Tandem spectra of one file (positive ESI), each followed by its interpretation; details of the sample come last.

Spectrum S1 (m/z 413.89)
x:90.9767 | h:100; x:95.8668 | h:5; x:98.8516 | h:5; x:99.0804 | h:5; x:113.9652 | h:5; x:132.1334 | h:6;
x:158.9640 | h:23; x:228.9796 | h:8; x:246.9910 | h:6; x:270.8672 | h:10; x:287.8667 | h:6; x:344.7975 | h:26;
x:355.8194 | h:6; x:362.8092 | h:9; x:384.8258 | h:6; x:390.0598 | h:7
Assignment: Reads as inorganic or metal-containing ion. RT = 485 s

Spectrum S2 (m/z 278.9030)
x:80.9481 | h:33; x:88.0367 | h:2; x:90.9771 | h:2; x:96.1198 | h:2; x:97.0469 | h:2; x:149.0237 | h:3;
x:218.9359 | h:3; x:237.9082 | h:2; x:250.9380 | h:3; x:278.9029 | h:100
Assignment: Reads as inorganic or metal-containing ion. RT = 36 s

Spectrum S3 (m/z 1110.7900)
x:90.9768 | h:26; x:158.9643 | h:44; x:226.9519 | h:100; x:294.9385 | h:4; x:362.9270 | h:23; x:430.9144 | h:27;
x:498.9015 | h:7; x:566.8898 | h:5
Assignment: Probably not a sample metabolite as such: salt cluster ion, C16H12O28F6Na15+. RT = 484 s

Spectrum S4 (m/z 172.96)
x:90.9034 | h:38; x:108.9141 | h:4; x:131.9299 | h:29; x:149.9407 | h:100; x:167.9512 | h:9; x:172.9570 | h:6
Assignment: Reads as inorganic or metal-containing ion. RT = 360 s

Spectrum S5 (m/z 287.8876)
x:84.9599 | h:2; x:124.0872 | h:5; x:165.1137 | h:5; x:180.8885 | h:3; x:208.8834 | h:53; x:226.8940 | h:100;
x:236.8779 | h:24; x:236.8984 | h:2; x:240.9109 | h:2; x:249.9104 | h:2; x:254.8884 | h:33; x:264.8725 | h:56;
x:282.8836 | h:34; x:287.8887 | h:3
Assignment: Reads as inorganic or metal-containing ion. RT = 487 s

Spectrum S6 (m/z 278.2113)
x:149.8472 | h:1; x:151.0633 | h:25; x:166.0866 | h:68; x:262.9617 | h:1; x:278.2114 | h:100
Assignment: Unknown. RT = 382 s

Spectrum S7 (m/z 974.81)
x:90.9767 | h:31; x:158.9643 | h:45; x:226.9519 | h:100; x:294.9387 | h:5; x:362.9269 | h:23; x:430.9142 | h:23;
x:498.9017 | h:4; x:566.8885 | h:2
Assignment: Probably not a sample metabolite as such: salt cluster ion, C14H10O24F6Na13+. RT = 484 s

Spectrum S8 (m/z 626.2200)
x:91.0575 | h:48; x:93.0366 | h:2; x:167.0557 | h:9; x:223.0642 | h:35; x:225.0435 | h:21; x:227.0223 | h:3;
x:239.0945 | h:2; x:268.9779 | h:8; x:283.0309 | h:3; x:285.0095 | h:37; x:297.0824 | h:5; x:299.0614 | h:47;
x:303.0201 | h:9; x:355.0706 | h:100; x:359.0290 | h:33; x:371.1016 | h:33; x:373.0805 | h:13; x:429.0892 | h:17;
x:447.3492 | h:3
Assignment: Reads as siloxane background ion. RT = 378 s

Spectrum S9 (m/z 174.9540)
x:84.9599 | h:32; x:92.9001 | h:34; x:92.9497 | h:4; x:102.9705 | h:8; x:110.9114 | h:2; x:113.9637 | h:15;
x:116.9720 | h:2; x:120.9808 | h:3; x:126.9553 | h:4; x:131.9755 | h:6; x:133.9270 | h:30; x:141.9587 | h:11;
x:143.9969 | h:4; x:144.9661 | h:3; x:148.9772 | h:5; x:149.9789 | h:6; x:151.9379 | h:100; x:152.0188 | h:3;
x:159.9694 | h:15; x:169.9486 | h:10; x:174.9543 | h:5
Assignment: Reads as inorganic or metal-containing ion. RT = 494 s

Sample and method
Instrument: Q-Exactive
Run type: blank
Study: Pseudonitzschia Metabolomes
Keywords: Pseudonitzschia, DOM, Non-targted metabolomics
